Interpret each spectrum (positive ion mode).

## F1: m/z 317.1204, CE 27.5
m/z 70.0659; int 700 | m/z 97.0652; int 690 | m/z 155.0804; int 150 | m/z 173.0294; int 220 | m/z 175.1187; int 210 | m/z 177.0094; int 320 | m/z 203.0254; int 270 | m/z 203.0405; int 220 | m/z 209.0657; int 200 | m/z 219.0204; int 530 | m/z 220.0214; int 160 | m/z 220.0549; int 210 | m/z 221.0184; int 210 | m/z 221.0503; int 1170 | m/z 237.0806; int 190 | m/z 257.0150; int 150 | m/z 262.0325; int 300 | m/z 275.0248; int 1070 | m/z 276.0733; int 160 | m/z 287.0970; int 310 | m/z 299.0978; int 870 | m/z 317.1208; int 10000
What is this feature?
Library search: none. No formula scored well. By mass alone: 97.0652 C6H9O+.

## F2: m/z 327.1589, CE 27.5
m/z 67.0551; int 920; ion C5H7+ | m/z 81.0706; int 620; ion C6H9+ | m/z 91.0547; int 790; ion C7H7+ | m/z 93.0705; int 1160; ion C7H9+ | m/z 95.0860; int 1400; ion C7H11+ | m/z 98.9847; int 10000 | m/z 105.0703; int 1070; ion C8H9+ | m/z 107.0857; int 700; ion C8H11+ | m/z 119.0858; int 3491; ion C9H11+ | m/z 121.1014; int 810; ion C9H13+ | m/z 133.1013; int 620; ion C10H13+ | m/z 153.0547; int 700; ion C8H9O3+ | m/z 161.1326; int 1270; ion C12H17+ | m/z 174.9920; int 1130 | m/z 177.0541; int 660; ion C10H9O3+ | m/z 205.0495; int 1851; ion C11H9O4+ | m/z 207.0651; int 1820; ion C11H11O4+ | m/z 233.0799; int 1190 | m/z 281.1536; int 1170; ion C19H21O2+ | m/z 285.1484; int 1150; ion C18H21O3+ | m/z 309.1481; int 2209; ion C20H21O3+ | m/z 327.1595; int 1970; ion C20H23O4+ (precursor)
What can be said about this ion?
Composition C20H23O4+; not identified further.

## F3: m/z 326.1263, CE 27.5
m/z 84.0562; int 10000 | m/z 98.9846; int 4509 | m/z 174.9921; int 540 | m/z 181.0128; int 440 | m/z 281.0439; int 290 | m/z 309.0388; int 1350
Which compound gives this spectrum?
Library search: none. Tentative formulas, best first: C15H21ClN3O3+ 0.31; C14H21N3O4P+ 0.14.

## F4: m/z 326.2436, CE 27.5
m/z 55.0552; int 1300; ion C4H7+ | m/z 57.0344; int 1260; ion C3H5O+ | m/z 67.0550; int 4390; ion C5H7+ | m/z 70.0659; int 3711; ion C4H8N+ | m/z 71.0499; int 1960; ion C4H7O+ | m/z 72.0815; int 9482; ion C4H10N+ | m/z 79.0549; int 5342; ion C6H7+ | m/z 81.0705; int 1650; ion C6H9+ | m/z 83.0498; int 3669; ion C5H7O+ | m/z 85.0290; int 2561; ion C4H5O2+ | m/z 88.0762; int 2939; ion C4H10NO+ | m/z 98.9846; int 1980 | m/z 100.0761; int 4260; ion C5H10NO+ | m/z 107.0859; int 5181; ion C8H11+ | m/z 124.1122; int 6348; ion C8H14N+ | m/z 125.0962; int 9380; ion C8H13O+ | m/z 126.0915; int 8760; ion C7H12NO+ | m/z 143.1178; int 4490; ion C7H15N2O+ | m/z 202.1548; int 5308; ion C9H20N3O2+ | m/z 254.1861; int 1470; ion C13H24N3O2+ | m/z 308.2326; int 1980; ion C17H30N3O2+ | m/z 326.2434; int 10000; ion C17H32N3O3+ (precursor)
What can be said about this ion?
Ion C17H32N3O3+, likely [M+H]+ of C17H31N3O3; structure open.

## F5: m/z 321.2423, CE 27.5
m/z 55.0551; int 840; ion C4H7+ | m/z 57.0707; int 300; ion C4H9+ | m/z 67.0549; int 450; ion C5H7+ | m/z 69.0706; int 630; ion C5H9+ | m/z 79.0550; int 410; ion C6H7+ | m/z 81.0705; int 740; ion C6H9+ | m/z 83.0862; int 320; ion C6H11+ | m/z 93.0704; int 540; ion C7H9+ | m/z 95.0860; int 1040; ion C7H11+ | m/z 105.0702; int 250; ion C8H9+ | m/z 107.0858; int 450; ion C8H11+ | m/z 109.0651; int 1670; ion C7H9O+ | m/z 109.1013; int 290; ion C8H13+ | m/z 119.0855; int 340; ion C9H11+ | m/z 121.1013; int 420; ion C9H13+ | m/z 123.0806; int 5742; ion C8H11O+ | m/z 135.0804; int 660; ion C9H11O+ | m/z 137.0963; int 330; ion C9H13O+ | m/z 179.1429; int 4900; ion C12H19O+ | m/z 265.1797; int 1530; ion C16H25O3+ | m/z 303.2310; int 510 | m/z 321.2422; int 10000; ion C20H33O3+ (precursor)
What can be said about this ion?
Tentatively the lipid FA 20:4;O (C20H32O3, [M+H]+).

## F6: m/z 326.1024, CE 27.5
m/z 65.0394; int 1340; ion C5H5+ | m/z 67.0550; int 1290; ion C5H7+ | m/z 70.0658; int 2100 | m/z 72.0815; int 2520 | m/z 79.0548; int 1360; ion C6H7+ | m/z 98.9846; int 1840 | m/z 107.0859; int 1050; ion C8H11+ | m/z 110.0603; int 8511 | m/z 121.0286; int 1890; ion C7H5O2+ | m/z 124.1121; int 1720 | m/z 125.0963; int 2600 | m/z 126.0914; int 1770 | m/z 131.0492; int 2571; ion C9H7O+ | m/z 143.1179; int 1400 | m/z 149.0233; int 3230; ion C8H5O3+ | m/z 167.0338; int 2700; ion C8H7O4+ | m/z 177.0181; int 10000; ion C9H5O4+ | m/z 195.0287; int 4221; ion C9H7O5+ | m/z 202.1550; int 1110 | m/z 205.0131; int 9741 | m/z 223.0236; int 3140 | m/z 309.0754; int 7280; ion C18H13O5+
Identity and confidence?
Ion formula probably C18H16NO5+.

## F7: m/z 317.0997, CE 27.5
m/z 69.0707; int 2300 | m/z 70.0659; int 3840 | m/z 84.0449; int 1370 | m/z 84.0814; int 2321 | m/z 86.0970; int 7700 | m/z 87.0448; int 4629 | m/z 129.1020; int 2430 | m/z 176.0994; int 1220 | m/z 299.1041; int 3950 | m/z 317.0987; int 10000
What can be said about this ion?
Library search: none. No formula scored well. By mass alone: 129.1020 C6H13N2O+, 86.0970 C5H12N+, 84.0814 C5H10N+, 84.0449 C4H6NO+.

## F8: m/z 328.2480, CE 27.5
m/z 55.0552; int 1080; ion C4H7+ | m/z 67.0550; int 2549; ion C5H7+ | m/z 69.0706; int 830; ion C5H9+ | m/z 70.0346; int 460 | m/z 79.0549; int 2080; ion C6H7+ | m/z 81.0705; int 1639; ion C6H9+ | m/z 91.0547; int 1130; ion C7H7+ | m/z 93.0706; int 1470; ion C7H9+ | m/z 95.0497; int 690; ion C6H7O+ | m/z 95.0860; int 1300; ion C7H11+ | m/z 97.1014; int 490; ion C7H13+ | m/z 98.9846; int 10000 | m/z 105.0702; int 1080; ion C8H9+ | m/z 107.0858; int 870; ion C8H11+ | m/z 109.1017; int 1790; ion C8H13+ | m/z 119.0857; int 1020; ion C9H11+ | m/z 121.1014; int 910; ion C9H13+ | m/z 133.1011; int 610; ion C10H13+ | m/z 147.1167; int 530; ion C11H15+ | m/z 173.1175; int 920; ion C9H17O3+ | m/z 174.9928; int 550 | m/z 275.1988; int 650
What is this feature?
Ion C18H34NO4+, likely [M+NH4]+ of C18H30O4; structure open.

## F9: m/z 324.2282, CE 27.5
m/z 55.0551; int 310 | m/z 56.0504; int 430; ion C3H6N+ | m/z 68.0503; int 470; ion C4H6N+ | m/z 70.0660; int 790; ion C4H8N+ | m/z 71.0499; int 280 | m/z 72.0816; int 700; ion C4H10N+ | m/z 84.0450; int 310 | m/z 84.0814; int 340 | m/z 88.0763; int 940; ion C4H10NO+ | m/z 98.0605; int 870; ion C5H8NO+ | m/z 100.0762; int 1520; ion C5H10NO+ | m/z 110.0966; int 360 | m/z 114.0917; int 310 | m/z 126.0915; int 10000; ion C7H12NO+ | m/z 140.1069; int 1300; ion C8H14NO+ | m/z 142.1227; int 4050; ion C8H16NO+ | m/z 151.0392; int 370 | m/z 176.1436; int 270 | m/z 194.1541; int 430; ion C12H20NO+ | m/z 213.1596; int 610; ion C11H21N2O2+ | m/z 265.1915; int 490; ion C15H25N2O2+ | m/z 324.2281; int 8940; ion C17H30N3O3+ (precursor)
What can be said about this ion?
Ion formula probably C17H30N3O3+.

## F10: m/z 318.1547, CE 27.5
m/z 57.0344; int 570; ion C3H5O+ | m/z 61.0293; int 990; ion C2H5O2+ | m/z 68.9979; int 3469; ion C3HO2+ | m/z 69.0343; int 2061; ion C4H5O+ | m/z 81.0342; int 610; ion C5H5O+ | m/z 85.0290; int 10000; ion C4H5O2+ | m/z 91.0396; int 700; ion C3H7O3+ | m/z 97.0288; int 2400; ion C5H5O2+ | m/z 107.0495; int 860; ion C7H7O+ | m/z 109.0288; int 670; ion C6H5O2+ | m/z 121.0650; int 7769; ion C8H9O+ | m/z 127.0390; int 2050; ion C6H7O3+ | m/z 135.0437; int 890; ion C8H7O2+ | m/z 139.0025; int 1360 | m/z 145.0496; int 3521; ion C6H9O4+ | m/z 185.0084; int 1550 | m/z 187.0753; int 1479; ion C12H11O2+ | m/z 205.0858; int 880; ion C12H13O3+ | m/z 272.0274; int 2010 | m/z 273.0392; int 1570 | m/z 300.0215; int 1630 | m/z 301.0341; int 2340
What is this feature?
[M+NH4]+ of C14H20O7; a weak lead is Salidroside, OCC1OC(OCCc2ccc(O)cc2)C(O)C(O)C1O or something close to it. Likely class: Organooxygen compounds.
Candidates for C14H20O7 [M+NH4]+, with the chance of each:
- Salidroside, OCC1OC(OCCc2ccc(O)cc2)C(O)C(O)C1O, p=0.65
- OCCc1ccc(OC2OC(CO)C(O)C(O)C2O)cc1, p=0.09
- other, p=0.26

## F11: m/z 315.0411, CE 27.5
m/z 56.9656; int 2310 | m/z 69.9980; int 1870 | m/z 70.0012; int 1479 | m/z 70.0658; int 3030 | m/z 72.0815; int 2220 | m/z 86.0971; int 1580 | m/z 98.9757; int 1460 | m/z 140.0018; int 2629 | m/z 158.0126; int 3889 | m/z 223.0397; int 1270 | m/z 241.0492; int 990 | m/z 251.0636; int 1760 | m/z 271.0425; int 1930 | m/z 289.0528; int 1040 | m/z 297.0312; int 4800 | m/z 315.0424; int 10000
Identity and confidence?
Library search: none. No formula scored well. Losses from the precursor: H2O to 297.0312. By mass alone: 86.0971 C5H12N+.

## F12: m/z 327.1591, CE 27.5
m/z 67.0550; int 250 | m/z 81.0706; int 260 | m/z 91.0547; int 210 | m/z 93.0704; int 210 | m/z 95.0859; int 330 | m/z 98.9846; int 3279 | m/z 109.1015; int 870; ion C8H13+ | m/z 121.0650; int 680; ion C8H9O+ | m/z 121.1013; int 320 | m/z 123.1167; int 220 | m/z 131.0492; int 280 | m/z 149.0598; int 330 | m/z 162.0311; int 1270; ion C9H6O3+• | m/z 174.9921; int 370 | m/z 177.0544; int 270 | m/z 190.0259; int 1980; ion C10H6O4+• | m/z 205.0495; int 10000; ion C11H9O4+ | m/z 206.0528; int 260 | m/z 219.0650; int 670; ion C12H11O4+ | m/z 233.0809; int 330 | m/z 271.0962; int 300 | m/z 327.1590; int 1150; ion C20H23O4+ (precursor)
What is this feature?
Ion C20H23O4+, likely [M+H]+ of C20H22O4; structure open. Likely class: Coumarins and derivatives.

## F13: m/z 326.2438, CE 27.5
m/z 57.0344; int 800; ion C3H5O+ | m/z 67.0551; int 1300; ion C5H7+ | m/z 70.0659; int 2209; ion C4H8N+ | m/z 72.0815; int 5620; ion C4H10N+ | m/z 79.0549; int 990; ion C6H7+ | m/z 81.0705; int 1851; ion C6H9+ | m/z 84.0815; int 890; ion C5H10N+ | m/z 88.0763; int 1591; ion C4H10NO+ | m/z 98.0969; int 1860; ion C6H12N+ | m/z 98.9846; int 6372 | m/z 100.0761; int 3440; ion C5H10NO+ | m/z 107.0860; int 1020; ion C8H11+ | m/z 110.0967; int 1100; ion C7H12N+ | m/z 124.1123; int 1410; ion C8H14N+ | m/z 125.0963; int 1500; ion C8H13O+ | m/z 126.0914; int 5781; ion C7H12NO+ | m/z 143.1179; int 1960; ion C7H15N2O+ | m/z 196.1697; int 4570; ion C12H22NO+ | m/z 202.1549; int 1210; ion C9H20N3O2+ | m/z 210.1491; int 820; ion C12H20NO2+ | m/z 267.2059; int 870 | m/z 326.2435; int 10000; ion C17H32N3O3+ (precursor)
Annotation?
Ion C17H32N3O3+, likely [M+H]+ of C17H31N3O3; structure open.

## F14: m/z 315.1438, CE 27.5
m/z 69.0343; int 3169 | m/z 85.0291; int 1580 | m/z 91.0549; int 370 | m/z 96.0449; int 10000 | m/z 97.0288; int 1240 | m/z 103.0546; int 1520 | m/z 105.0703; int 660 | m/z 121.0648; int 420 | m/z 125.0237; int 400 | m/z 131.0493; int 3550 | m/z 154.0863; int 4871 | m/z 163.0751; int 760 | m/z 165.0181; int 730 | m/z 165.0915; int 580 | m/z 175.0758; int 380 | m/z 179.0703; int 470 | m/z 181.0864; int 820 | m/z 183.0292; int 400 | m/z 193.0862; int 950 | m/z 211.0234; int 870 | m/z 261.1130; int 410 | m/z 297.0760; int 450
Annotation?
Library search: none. No formula scored well. By mass alone: 165.0915 C10H13O2+, 154.0863 C8H12NO2+, 105.0703 C8H9+, 103.0546 C8H7+, 97.0288 C5H5O2+, 96.0449 C5H6NO+, 85.0291 C4H5O2+.

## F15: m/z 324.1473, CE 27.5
m/z 57.0708; int 550; ion C4H9+ | m/z 70.0407; int 10000 | m/z 81.0705; int 240 | m/z 84.0563; int 350 | m/z 99.0809; int 320 | m/z 116.0624; int 290 | m/z 125.0154; int 2380; ion C7H6Cl+ | m/z 139.0309; int 680; ion C8H8Cl+ | m/z 141.0102; int 340 | m/z 150.1025; int 580; ion C8H12N3+ | m/z 151.0308; int 710; ion C9H8Cl+ | m/z 163.0311; int 290 | m/z 165.0467; int 200 | m/z 168.1132; int 1760; ion C8H14N3O+ | m/z 177.0467; int 250 | m/z 219.0938; int 450; ion C14H16Cl+ | m/z 288.1261; int 2681; ion C16H19ClN3+ | m/z 306.1370; int 380 | m/z 324.1464; int 1639; ion C16H23ClN3O2+ (precursor)
What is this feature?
Ion C16H23ClN3O2+, likely [M+H]+ of C16H22ClN3O2; structure open. Likely class: Benzene and substituted derivatives.
Candidates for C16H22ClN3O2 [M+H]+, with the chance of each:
- CC(C)(C)C(O)(CC(O)c1ccc(Cl)cc1)Cn1cncn1, p=0.29
- other, p=0.71

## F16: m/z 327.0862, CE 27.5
m/z 67.0186; int 320 | m/z 70.0659; int 380 | m/z 72.0816; int 420 | m/z 98.9846; int 5928 | m/z 100.0761; int 500 | m/z 105.0703; int 290 | m/z 123.0079; int 370 | m/z 124.1124; int 270 | m/z 125.0965; int 340 | m/z 135.0077; int 420 | m/z 163.0026; int 4070 | m/z 174.9921; int 740 | m/z 177.0183; int 260 | m/z 181.0134; int 360 | m/z 190.9975; int 4680 | m/z 209.0080; int 10000; ion C9H5O6+ | m/z 210.0115; int 260 | m/z 223.0236; int 2681; ion C10H7O6+ | m/z 237.0524; int 290 | m/z 253.0496; int 260 | m/z 295.0600; int 1830; ion C17H11O5+ | m/z 327.0857; int 1340; ion C18H15O6+ (precursor)
Identity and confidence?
Ion C18H15O6+, likely [M+H]+ of C18H14O6; structure open.

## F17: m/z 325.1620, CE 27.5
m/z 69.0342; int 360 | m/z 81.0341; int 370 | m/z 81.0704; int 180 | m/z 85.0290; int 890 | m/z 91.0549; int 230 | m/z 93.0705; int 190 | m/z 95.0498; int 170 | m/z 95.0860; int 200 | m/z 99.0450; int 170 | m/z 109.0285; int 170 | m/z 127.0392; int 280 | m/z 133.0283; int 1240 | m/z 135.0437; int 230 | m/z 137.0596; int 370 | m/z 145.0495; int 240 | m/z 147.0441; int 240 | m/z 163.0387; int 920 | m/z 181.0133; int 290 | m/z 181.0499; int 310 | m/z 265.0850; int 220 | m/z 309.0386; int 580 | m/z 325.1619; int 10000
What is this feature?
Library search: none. No formula scored well. By mass alone: 127.0392 C6H7O3+, 109.0285 C6H5O2+, 95.0860 C7H11+, 95.0498 C6H7O+, 93.0705 C7H9+, 91.0549 C7H7+, 85.0290 C4H5O2+, 81.0704 C6H9+, 81.0341 C5H5O+.

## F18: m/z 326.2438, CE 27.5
m/z 55.0551; int 1250; ion C4H7+ | m/z 67.0551; int 3950; ion C5H7+ | m/z 70.0659; int 6318; ion C4H8N+ | m/z 72.0815; int 6592; ion C4H10N+ | m/z 73.0768; int 2080; ion C3H9N2+ | m/z 79.0549; int 3999; ion C6H7+ | m/z 81.0706; int 1210; ion C6H9+ | m/z 83.0498; int 2410; ion C5H7O+ | m/z 88.0764; int 2250; ion C4H10NO+ | m/z 100.0760; int 990; ion C5H10NO+ | m/z 107.0860; int 3191; ion C8H11+ | m/z 110.0604; int 1250; ion C6H8NO+ | m/z 124.1123; int 3999; ion C8H14N+ | m/z 125.0963; int 7280; ion C8H13O+ | m/z 126.0915; int 5249; ion C7H12NO+ | m/z 143.1179; int 3779; ion C7H15N2O+ | m/z 152.1071; int 1899; ion C9H14NO+ | m/z 185.1284; int 1390; ion C9H17N2O2+ | m/z 194.1541; int 1510; ion C12H20NO+ | m/z 202.1552; int 3430; ion C9H20N3O2+ | m/z 254.1853; int 880 | m/z 326.2437; int 10000; ion C17H32N3O3+ (precursor)
Identity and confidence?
Ion C17H32N3O3+, likely [M+H]+ of C17H31N3O3; structure open.

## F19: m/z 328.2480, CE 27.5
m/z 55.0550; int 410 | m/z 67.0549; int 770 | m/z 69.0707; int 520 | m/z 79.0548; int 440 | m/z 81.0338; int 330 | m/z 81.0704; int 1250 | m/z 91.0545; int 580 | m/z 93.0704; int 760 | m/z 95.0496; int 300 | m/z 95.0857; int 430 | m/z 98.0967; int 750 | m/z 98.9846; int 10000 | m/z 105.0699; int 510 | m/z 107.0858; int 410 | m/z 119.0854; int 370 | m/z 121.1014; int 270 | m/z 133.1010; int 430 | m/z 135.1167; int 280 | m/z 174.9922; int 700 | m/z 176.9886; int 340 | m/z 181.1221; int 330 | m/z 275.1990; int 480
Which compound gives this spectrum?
Ion C18H34NO4+, likely [M+NH4]+ of C18H30O4; structure open. Some main peaks are unassigned, so the spectrum may be mixed.

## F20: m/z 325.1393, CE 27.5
m/z 57.0343; int 250 | m/z 69.0343; int 1580; ion C4H5O+ | m/z 71.0499; int 490; ion C4H7O+ | m/z 81.0341; int 1730; ion C5H5O+ | m/z 99.0445; int 640; ion C5H7O2+ | m/z 118.0653; int 610; ion C8H8N+ | m/z 145.0761; int 740; ion C9H9N2+ | m/z 147.0915; int 810; ion C9H11N2+ | m/z 173.0709; int 1230; ion C10H9N2O+ | m/z 175.0866; int 550; ion C10H11N2O+ | m/z 191.0814; int 10000; ion C10H11N2O2+ | m/z 192.0848; int 290 | m/z 307.1285; int 2949; ion C15H19N2O5+ | m/z 325.1390; int 1910; ion C15H21N2O6+ (precursor)
Which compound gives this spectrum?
Likely Quinoxalinedione + 2Methyl +, Cc1cc2[nH]c(=O)c(=O)n(CC(O)C(O)C(O)CO)c2cc1C (C15H20N2O6, [M+H]+).
Candidates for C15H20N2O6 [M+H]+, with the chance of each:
- Quinoxalinedione + 2Methyl +, Cc1cc2[nH]c(=O)c(=O)n(CC(O)C(O)C(O)CO)c2cc1C, p=0.83
- other, p=0.17

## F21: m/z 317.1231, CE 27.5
m/z 85.0290; int 4629; ion C4H5O2+ | m/z 91.0549; int 2330; ion C7H7+ | m/z 97.0290; int 2739; ion C5H5O2+ | m/z 105.0704; int 3311; ion C8H9+ | m/z 119.0493; int 1760; ion C8H7O+ | m/z 129.0698; int 2450; ion C10H9+ | m/z 133.0651; int 2639; ion C9H9O+ | m/z 137.0597; int 10000; ion C8H9O2+ | m/z 149.0599; int 2690; ion C9H9O2+ | m/z 151.0754; int 5972; ion C9H11O2+ | m/z 157.0647; int 2620; ion C11H9O+ | m/z 161.0598; int 3911; ion C10H9O2+ | m/z 165.0543; int 3550; ion C9H9O3+ | m/z 175.0752; int 2380; ion C11H11O2+ | m/z 179.0702; int 7251; ion C10H11O3+ | m/z 203.0701; int 6240; ion C12H11O3+ | m/z 221.0806; int 1720; ion C12H13O4+ | m/z 233.0807; int 1650; ion C13H13O4+ | m/z 245.0816; int 3259; ion C14H13O4+ | m/z 263.0911; int 2739; ion C14H15O5+ | m/z 271.0238; int 4080 | m/z 299.0184; int 2050
Which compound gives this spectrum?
[M+H]+ of C14H20O8; a weak lead is Hydroxytyrosol 1-O-glucoside, OCC1OC(OCCc2ccc(O)c(O)c2)C(O)C(O)C1O or something close to it.
Candidates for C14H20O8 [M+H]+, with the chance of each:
- Hydroxytyrosol 1-O-glucoside, OCC1OC(OCCc2ccc(O)c(O)c2)C(O)C(O)C1O, p=0.11
- other, p=0.89

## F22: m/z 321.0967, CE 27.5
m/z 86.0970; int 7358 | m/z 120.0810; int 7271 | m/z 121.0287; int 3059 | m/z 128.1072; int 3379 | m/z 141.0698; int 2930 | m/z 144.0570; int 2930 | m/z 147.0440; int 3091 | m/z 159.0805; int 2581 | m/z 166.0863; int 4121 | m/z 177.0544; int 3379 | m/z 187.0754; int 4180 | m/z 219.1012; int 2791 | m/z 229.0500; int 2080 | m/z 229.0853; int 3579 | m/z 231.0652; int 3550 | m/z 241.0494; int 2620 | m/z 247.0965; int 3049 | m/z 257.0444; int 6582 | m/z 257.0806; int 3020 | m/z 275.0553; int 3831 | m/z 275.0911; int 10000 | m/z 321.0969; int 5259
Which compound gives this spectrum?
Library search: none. No formula scored well. Losses from the precursor: CH2O2 to 275.0911, C2H6O to 275.0553, CH2O2 + H2O to 257.0806, C2H2O3 to 247.0965. By mass alone: 141.0698 C11H9+, 128.1072 C7H14NO+, 120.0810 C8H10N+, 86.0970 C5H12N+.

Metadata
Study organism: Scutellaria barbata
MS platform: Q Exactive
Data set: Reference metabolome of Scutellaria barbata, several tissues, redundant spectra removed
